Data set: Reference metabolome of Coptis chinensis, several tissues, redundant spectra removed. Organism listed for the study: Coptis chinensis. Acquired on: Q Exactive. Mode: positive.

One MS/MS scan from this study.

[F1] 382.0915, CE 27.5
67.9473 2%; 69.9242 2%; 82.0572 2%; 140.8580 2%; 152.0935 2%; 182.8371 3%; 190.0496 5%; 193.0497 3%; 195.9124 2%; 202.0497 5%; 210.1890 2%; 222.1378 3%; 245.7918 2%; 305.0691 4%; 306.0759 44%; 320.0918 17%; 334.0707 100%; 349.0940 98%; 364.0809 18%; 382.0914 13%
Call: Ion formula probably C20H16NO7+. Confidence 0.73.
Assigned peaks: 382.0914 = C20H16NO7+ (precursor); 364.0809 = C20H14NO6+ (H2O lost); 334.0707 = C19H12NO5+ (CH4O2 lost); 320.0918 = C19H14NO4+ (CH2O3 lost); 306.0759 = C18H12NO4+ (C2H4O3 lost); 202.0497 = C11H8NO3+; 190.0496 = C10H8NO3+
